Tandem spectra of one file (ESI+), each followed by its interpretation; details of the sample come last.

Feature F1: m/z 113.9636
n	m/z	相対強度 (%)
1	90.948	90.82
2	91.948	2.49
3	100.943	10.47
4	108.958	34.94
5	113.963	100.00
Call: Likely inorganic or metal-containing ion. Eluted at 283 s.

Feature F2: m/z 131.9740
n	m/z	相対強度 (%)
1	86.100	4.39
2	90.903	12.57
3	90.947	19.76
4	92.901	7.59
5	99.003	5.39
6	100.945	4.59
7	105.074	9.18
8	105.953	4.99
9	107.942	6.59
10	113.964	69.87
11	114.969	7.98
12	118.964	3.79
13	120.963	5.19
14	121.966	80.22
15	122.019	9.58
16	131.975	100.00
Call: Likely inorganic or metal-containing ion. Eluted at 283 s.

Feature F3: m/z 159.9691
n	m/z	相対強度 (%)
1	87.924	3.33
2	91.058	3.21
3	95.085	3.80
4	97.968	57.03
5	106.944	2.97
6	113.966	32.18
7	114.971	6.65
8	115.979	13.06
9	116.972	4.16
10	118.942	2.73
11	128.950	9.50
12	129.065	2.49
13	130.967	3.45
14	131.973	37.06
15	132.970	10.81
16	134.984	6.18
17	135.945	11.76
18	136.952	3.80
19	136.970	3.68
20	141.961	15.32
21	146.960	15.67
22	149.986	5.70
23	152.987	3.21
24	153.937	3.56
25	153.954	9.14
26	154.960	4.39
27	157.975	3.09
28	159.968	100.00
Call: Likely inorganic or metal-containing ion. Eluted at 283 s.

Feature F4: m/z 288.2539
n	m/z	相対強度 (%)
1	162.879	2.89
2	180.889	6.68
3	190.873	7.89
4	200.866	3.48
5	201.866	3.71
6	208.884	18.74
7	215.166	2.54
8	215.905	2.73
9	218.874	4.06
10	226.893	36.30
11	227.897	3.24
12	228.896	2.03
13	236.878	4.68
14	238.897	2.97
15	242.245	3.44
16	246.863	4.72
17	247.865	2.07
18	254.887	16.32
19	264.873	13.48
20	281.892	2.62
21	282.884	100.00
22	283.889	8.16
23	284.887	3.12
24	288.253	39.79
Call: Tentative composition C16H34NO3+. This scan alone may not settle the call. Some main peaks are unassigned, so the spectrum may be mixed. Eluted at 283 s.

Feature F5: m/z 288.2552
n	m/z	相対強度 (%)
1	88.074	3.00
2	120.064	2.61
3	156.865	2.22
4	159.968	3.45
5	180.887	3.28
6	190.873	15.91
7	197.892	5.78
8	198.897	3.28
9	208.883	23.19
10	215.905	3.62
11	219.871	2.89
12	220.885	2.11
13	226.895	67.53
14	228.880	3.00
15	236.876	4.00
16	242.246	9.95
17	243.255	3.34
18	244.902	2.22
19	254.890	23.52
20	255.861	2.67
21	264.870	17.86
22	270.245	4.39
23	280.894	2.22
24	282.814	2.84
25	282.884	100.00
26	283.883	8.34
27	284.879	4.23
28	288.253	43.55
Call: Tentative composition C16H34NO3+. This scan alone may not settle the call. Some main peaks are unassigned, so the spectrum may be mixed. Eluted at 285 s.

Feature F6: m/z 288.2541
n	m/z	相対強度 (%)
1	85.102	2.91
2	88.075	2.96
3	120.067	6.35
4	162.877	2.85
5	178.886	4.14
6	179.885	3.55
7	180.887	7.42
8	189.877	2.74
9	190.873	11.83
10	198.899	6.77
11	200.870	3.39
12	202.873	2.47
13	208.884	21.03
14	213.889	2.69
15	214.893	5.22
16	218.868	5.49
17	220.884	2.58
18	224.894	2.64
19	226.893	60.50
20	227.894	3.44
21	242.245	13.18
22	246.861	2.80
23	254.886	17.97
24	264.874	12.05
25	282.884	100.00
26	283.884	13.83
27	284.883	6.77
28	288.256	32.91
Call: Tentative composition C16H34NO3+. This scan alone may not settle the call. Some main peaks are unassigned, so the spectrum may be mixed. Eluted at 287 s.

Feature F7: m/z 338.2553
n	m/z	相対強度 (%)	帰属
1	171.138	100.00	C10H19O2+
2	172.141	11.62
3	195.121	3.06
4	321.228	11.62	C16H33O6+ loss of NH3
5	322.225	2.19
Call: Tentative composition C16H36NO6+. Another ion of the same compound would help confirm this. Eluted at 290 s.

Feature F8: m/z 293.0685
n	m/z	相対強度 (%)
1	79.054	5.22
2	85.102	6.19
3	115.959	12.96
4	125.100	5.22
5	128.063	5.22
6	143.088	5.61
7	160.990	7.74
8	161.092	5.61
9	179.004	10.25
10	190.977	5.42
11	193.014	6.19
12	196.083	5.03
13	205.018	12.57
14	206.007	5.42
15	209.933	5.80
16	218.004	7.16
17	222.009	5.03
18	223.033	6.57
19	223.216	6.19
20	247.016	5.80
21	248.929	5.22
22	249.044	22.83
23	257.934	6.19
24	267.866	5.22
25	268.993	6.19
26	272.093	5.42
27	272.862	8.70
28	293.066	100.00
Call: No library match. No formula scored well. Eluted at 293 s.

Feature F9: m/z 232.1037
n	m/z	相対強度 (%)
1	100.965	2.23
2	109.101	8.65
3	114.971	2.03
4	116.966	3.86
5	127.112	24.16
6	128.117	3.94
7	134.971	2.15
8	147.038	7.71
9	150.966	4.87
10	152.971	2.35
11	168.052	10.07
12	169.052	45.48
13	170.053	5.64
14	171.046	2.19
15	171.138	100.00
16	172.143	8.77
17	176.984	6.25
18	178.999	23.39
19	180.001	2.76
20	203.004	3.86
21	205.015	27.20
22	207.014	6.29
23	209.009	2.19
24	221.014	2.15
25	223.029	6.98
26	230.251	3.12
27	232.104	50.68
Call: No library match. No formula scored well. Eluted at 294 s.

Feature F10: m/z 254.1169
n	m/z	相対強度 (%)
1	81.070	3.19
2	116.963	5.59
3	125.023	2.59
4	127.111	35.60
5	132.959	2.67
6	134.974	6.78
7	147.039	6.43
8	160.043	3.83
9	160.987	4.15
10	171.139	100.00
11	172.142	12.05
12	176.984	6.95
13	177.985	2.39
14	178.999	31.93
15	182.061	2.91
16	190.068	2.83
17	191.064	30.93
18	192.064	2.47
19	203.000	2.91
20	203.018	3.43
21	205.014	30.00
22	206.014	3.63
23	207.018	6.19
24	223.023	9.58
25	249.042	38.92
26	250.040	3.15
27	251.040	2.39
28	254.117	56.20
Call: Tentative composition C11H17ClN5+. This scan alone may not settle the call. Some main peaks are unassigned, so the spectrum may be mixed. Eluted at 295 s.

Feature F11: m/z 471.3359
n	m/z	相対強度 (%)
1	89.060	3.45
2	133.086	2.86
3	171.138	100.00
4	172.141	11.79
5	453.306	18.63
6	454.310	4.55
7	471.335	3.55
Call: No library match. Formula candidates: C24H47N4O3S+ (69% of fragment height). Eluted at 295 s.

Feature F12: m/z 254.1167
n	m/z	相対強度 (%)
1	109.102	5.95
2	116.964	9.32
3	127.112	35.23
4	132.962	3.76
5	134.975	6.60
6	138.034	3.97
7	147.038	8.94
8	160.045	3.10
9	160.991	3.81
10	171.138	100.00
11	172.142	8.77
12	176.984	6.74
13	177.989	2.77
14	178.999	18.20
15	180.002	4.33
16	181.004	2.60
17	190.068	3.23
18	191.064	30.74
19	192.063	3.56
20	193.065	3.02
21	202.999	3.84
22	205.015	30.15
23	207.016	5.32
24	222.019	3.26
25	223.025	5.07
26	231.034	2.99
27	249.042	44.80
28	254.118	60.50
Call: Tentative composition C11H17ClN5+. This scan alone may not settle the call. Some main peaks are unassigned, so the spectrum may be mixed. Eluted at 296 s.

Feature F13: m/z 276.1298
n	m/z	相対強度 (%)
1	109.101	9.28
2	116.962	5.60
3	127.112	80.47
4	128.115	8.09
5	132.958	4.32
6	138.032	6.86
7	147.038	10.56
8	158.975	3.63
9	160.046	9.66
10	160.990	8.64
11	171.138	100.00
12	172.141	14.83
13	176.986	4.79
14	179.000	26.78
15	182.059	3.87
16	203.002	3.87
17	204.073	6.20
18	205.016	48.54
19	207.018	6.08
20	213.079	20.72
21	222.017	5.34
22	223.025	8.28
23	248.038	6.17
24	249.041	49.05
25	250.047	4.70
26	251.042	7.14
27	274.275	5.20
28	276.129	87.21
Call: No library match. No formula scored well. Eluted at 297 s.

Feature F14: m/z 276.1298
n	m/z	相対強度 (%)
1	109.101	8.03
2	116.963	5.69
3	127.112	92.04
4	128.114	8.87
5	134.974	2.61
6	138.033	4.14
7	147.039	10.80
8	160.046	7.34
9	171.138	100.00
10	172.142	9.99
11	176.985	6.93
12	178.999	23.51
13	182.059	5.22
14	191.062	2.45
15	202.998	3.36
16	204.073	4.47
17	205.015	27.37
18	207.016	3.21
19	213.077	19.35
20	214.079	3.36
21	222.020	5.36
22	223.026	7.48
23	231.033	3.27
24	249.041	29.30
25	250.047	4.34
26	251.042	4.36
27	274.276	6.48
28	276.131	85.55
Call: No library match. No formula scored well. Eluted at 298 s.

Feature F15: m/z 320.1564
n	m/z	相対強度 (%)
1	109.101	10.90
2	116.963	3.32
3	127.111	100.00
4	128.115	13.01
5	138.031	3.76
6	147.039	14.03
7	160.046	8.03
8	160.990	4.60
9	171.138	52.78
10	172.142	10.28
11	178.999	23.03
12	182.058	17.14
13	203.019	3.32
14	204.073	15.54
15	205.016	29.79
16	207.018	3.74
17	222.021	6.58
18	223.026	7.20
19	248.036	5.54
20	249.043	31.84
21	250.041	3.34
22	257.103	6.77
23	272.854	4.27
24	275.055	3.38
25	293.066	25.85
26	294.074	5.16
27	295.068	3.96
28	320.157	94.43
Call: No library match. No formula scored well. Eluted at 299 s.

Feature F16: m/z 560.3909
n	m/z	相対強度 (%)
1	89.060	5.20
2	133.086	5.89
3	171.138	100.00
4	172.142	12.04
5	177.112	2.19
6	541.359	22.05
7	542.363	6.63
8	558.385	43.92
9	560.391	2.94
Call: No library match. No formula scored well. Eluted at 299 s.

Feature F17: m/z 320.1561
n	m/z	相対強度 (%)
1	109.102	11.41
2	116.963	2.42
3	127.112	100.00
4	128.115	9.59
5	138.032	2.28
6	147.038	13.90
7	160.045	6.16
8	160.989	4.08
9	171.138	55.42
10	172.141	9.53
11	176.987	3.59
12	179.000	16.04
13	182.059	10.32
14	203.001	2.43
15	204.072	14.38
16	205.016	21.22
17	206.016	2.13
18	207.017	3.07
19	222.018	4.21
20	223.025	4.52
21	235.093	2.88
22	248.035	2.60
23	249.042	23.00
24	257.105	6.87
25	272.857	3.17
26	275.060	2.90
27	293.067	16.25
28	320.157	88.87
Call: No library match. No formula scored well. Eluted at 300 s.

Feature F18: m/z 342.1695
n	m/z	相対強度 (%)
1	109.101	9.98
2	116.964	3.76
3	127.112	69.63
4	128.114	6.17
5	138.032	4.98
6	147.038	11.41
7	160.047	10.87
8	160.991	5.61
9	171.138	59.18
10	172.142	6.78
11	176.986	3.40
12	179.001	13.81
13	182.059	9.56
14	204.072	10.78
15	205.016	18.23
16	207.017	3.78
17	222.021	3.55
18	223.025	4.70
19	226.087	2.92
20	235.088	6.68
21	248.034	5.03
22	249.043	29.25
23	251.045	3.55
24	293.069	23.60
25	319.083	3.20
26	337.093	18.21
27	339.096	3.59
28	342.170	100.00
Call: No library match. No formula scored well. Eluted at 300 s.

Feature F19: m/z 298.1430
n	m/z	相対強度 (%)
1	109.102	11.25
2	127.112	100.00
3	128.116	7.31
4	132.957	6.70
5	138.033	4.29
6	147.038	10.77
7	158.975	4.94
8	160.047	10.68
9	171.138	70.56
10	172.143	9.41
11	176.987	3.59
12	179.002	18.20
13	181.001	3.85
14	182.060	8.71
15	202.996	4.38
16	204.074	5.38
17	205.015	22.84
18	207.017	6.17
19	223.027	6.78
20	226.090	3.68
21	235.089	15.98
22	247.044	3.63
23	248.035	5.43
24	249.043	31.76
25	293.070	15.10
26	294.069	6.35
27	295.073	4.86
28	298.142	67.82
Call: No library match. No formula scored well. Eluted at 300 s.

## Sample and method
Organism or sample type: Homo sapiens
Instrument: maXis
Study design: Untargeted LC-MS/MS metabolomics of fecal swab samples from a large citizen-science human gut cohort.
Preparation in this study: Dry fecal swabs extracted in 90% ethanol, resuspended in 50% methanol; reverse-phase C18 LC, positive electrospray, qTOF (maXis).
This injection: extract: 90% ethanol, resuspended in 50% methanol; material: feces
Data set: AmericanGut3K dataset
Tags: Fecal
